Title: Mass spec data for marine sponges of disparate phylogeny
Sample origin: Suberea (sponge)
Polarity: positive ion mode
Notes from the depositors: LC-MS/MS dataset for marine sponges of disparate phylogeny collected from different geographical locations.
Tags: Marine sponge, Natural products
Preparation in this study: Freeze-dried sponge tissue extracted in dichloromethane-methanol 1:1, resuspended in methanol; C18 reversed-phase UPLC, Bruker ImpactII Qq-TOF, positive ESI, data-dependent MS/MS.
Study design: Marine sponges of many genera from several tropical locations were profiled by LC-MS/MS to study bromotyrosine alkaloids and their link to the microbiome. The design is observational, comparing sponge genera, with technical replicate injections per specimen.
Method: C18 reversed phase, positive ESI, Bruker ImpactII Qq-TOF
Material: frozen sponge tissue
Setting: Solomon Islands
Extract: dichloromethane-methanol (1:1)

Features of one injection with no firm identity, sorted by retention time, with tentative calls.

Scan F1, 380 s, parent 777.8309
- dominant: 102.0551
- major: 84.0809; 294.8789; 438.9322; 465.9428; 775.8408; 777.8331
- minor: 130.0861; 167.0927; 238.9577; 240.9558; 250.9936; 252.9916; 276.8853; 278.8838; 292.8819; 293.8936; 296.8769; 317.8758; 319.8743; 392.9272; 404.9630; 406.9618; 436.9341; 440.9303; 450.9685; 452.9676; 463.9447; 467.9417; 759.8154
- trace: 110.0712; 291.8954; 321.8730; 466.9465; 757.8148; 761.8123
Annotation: Low-mass fragments fit 130.0861 C6H12NO2+, 110.0712 C5H8N3+, 102.0551 C4H8NO2+, 84.0809 C5H10N+. Possible markers: 84.0809 (lysine or pipecolate immonium).

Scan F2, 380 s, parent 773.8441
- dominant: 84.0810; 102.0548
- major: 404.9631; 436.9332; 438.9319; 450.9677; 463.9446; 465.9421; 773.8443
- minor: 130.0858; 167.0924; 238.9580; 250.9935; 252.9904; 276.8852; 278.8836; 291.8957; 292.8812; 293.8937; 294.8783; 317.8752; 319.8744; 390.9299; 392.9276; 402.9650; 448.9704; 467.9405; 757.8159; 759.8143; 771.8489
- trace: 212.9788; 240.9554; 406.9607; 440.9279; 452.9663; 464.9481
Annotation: Low-mass fragments fit 130.0858 C6H12NO2+, 102.0548 C4H8NO2+, 84.0810 C5H10N+. Possible markers: 84.0810 (lysine or pipecolate immonium).

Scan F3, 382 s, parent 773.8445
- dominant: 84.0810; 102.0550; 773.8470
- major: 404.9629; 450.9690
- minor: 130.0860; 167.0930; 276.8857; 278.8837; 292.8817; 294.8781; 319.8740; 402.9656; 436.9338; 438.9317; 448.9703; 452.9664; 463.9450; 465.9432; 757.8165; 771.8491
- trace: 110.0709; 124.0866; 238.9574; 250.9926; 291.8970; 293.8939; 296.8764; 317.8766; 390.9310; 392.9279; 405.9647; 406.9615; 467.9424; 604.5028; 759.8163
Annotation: Low-mass fragments fit 130.0860 C6H12NO2+, 124.0866 C6H10N3+, 110.0709 C5H8N3+, 102.0550 C4H8NO2+, 84.0810 C5H10N+. Possible markers: 84.0810 (lysine or pipecolate immonium).

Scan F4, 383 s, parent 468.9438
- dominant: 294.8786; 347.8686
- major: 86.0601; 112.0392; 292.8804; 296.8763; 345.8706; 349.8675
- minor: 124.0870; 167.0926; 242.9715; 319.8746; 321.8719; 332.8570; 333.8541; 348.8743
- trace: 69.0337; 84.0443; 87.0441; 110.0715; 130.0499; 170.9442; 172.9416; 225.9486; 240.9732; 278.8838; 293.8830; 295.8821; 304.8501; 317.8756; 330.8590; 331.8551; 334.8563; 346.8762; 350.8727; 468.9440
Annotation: Likely inorganic or metal-containing ion. Confidence 0.80.

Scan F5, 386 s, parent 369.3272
- dominant: 369.3268 [precursor]
- minor: 192.1751 [C13H22N+]
- trace: 91.0548 [C7H7+]; 93.0697 [C7H9+]; 95.0862 [C7H11+]; 110.0713; 119.0857 [C9H11+]; 121.1015 [C9H13+]; 133.1008 [C10H13+]; 135.1172 [C10H15+]; 147.1171 [C11H15+]; 150.1277 [C10H16N+]; 164.1435 [C11H18N+]; 173.1312 [C13H17+]; 178.1602; 190.1589 [C13H20N+]; 193.1786; 204.1746 [C14H22N+]; 206.1901 [C14H24N+]; 218.1901 [C15H24N+]; 298.2539; 312.2698; 324.2693 [C23H34N+ loss of C2H7N]; 326.2844 [C23H36N+ loss of C2H5N]; 338.2846 [C24H36N+ loss of CH5N]; 366.9470; 367.3101
Annotation: Ion C25H41N2+, likely [M+H]+ of C25H40N2; structure open. Confidence 0.75.
Structure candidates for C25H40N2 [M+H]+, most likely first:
  Haliclonadiamine, C1=CC2C(CC3CCCCC32)NCCCNC2CC3CCCCC3C2C=C1, p=0.13
  none of these, p=0.87

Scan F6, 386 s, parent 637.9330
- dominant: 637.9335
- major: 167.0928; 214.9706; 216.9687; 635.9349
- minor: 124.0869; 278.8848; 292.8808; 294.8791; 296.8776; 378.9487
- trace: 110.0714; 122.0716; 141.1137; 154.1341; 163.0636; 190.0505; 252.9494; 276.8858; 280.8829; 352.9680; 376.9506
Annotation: Likely inorganic or metal-containing ion. Confidence 0.80.

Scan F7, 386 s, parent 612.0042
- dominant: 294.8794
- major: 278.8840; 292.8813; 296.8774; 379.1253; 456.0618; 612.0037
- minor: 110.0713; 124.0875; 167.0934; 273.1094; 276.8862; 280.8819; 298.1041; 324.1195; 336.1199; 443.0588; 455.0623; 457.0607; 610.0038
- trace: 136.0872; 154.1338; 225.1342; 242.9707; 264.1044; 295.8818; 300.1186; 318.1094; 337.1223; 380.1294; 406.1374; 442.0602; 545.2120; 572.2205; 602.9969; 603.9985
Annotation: Low-mass fragments fit 154.1338 C8H16N3+, 110.0713 C5H8N3+.

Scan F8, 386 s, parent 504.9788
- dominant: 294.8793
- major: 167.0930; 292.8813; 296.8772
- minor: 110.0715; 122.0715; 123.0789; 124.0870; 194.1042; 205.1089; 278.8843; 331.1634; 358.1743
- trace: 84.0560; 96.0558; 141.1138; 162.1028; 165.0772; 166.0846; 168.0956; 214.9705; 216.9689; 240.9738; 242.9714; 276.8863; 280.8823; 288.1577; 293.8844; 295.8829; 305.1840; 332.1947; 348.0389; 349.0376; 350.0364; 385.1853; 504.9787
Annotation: Low-mass fragments fit 124.0870 C6H10N3+, 96.0558 C4H6N3+.

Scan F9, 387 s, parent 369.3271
- dominant: 369.3270 [precursor]
- minor: 192.1750 [C13H22N+]
- trace: 91.0550 [C7H7+]; 93.0701 [C7H9+]; 95.0860 [C7H11+]; 105.0700 [C8H9+]; 107.0858 [C8H11+]; 119.0855 [C9H11+]; 121.1015 [C9H13+]; 133.1017 [C10H13+]; 135.1173 [C10H15+]; 138.1278 [C9H16N+]; 145.1013 [C11H13+]; 147.1169 [C11H15+]; 150.1283 [C10H16N+]; 152.1433 [C10H18N+]; 161.1322 [C12H17+]; 164.1437 [C11H18N+]; 173.1326 [C13H17+]; 178.1593 [C12H20N+]; 179.1626; 190.1587 [C13H20N+]; 193.1780; 202.1588 [C14H20N+]; 204.1753 [C14H22N+]; 206.1902 [C14H24N+]; 218.1907 [C15H24N+]; 232.2071; 298.2531 [C21H32N+ loss of C4H9N]; 312.2691 [C22H34N+ loss of C3H7N]; 324.2695; 326.2846 [C23H36N+ loss of C2H5N]; 327.2885; 338.2857; 340.3005 [C24H38N+ loss of CH3N]; 367.3112
Annotation: Ion C25H41N2+, likely [M+H]+ of C25H40N2; structure open. Confidence 0.75.
Structure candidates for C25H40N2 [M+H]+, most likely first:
  Haliclonadiamine, C1=CC2C(CC3CCCCC32)NCCCNC2CC3CCCCC3C2C=C1, p=0.13
  none of these, p=0.87

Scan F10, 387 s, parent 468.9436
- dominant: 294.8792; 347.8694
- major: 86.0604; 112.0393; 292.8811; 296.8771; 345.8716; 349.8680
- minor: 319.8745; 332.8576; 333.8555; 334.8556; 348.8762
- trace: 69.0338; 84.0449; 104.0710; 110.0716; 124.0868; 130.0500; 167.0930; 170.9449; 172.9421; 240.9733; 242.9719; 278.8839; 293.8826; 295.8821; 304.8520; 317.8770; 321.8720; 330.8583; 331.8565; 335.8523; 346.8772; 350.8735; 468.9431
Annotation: Likely inorganic or metal-containing ion. Confidence 0.80.

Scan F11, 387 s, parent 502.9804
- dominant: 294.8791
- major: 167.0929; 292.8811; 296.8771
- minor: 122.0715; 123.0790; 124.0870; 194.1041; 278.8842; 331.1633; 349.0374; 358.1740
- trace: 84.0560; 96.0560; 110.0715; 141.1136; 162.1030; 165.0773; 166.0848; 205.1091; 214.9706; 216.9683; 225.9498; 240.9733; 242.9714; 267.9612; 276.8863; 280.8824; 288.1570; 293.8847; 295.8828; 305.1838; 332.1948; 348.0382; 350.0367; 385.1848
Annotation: Low-mass fragments fit 141.1136 C6H13N4+, 124.0870 C6H10N3+.

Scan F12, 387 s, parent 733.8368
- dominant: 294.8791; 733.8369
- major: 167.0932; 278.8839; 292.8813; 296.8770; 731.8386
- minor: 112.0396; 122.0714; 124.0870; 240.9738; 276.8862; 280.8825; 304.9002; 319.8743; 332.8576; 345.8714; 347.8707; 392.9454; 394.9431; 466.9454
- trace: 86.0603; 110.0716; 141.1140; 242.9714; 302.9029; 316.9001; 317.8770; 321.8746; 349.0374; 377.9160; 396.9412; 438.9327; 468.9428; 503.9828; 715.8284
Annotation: Low-mass fragments fit 124.0870 C6H10N3+, 122.0714 C6H8N3+, 112.0396 C5H6NO2+, 86.0603 C4H8NO+.

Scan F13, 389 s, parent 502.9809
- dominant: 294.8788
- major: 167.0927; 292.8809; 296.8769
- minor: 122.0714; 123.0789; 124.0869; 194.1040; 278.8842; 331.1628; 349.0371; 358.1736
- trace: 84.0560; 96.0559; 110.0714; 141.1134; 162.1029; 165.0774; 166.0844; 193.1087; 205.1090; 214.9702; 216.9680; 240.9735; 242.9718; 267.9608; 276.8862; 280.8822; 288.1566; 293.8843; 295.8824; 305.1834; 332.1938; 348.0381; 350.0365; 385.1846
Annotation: Low-mass fragments fit 141.1134 C6H13N4+, 124.0869 C6H10N3+, 122.0714 C6H8N3+, 110.0714 C5H8N3+.

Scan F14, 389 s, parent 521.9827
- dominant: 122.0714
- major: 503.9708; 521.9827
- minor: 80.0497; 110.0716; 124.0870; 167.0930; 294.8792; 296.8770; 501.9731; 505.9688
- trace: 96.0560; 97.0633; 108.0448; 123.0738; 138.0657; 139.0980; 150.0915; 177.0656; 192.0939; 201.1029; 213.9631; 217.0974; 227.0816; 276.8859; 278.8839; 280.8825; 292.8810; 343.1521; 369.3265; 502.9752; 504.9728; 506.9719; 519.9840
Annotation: Mass differences fit H2O to 503.9708. Low-mass fragments fit 124.0870 C6H10N3+, 122.0714 C6H8N3+, 80.0497 C5H6N+.

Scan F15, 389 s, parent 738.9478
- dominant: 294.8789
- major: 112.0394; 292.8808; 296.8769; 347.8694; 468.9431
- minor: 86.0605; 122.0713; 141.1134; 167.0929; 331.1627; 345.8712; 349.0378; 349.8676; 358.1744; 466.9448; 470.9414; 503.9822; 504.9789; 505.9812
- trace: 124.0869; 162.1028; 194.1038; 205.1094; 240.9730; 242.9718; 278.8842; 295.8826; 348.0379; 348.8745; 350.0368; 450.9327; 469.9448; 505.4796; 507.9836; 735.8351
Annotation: Low-mass fragments fit 141.1134 C6H13N4+, 124.0869 C6H10N3+, 122.0713 C6H8N3+, 112.0394 C5H6NO2+, 86.0605 C4H8NO+.

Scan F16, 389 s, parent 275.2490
- dominant: 275.2481 [precursor]
- minor: 95.0857 [C7H11+]
- trace: 67.0544 [C5H7+]; 79.0543 [C6H7+]; 81.0703 [C6H9+]; 91.0543 [C7H7+]; 93.0699 [C7H9+]; 105.0702 [C8H9+]; 107.0854 [C8H11+]; 119.0858 [C9H11+]; 121.1014 [C9H13+]; 131.0856 [C10H11+]; 133.1013 [C10H13+]; 145.1010 [C11H13+]; 159.1173 [C12H15+]; 232.2054 [C16H26N+ loss of C2H5N]; 246.2224; 258.2215 [C18H28N+ loss of NH3]
Annotation: Ion C18H31N2+, likely [M+H]+ of C18H30N2; structure open. Confidence 0.86.
Structure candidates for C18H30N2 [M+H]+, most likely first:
  4,13-diazapentacyclo[9.7.1.12,6.015,19.010,20]icosane, C1CC2CNCC3C4CCCC5CNCC(C(C1)C23)C54, p=0.09
  CCC1(CN)C2CC(C3C4C=CC(C4)C32)C1(CC)CN, p=0.05
  none of these, p=0.86
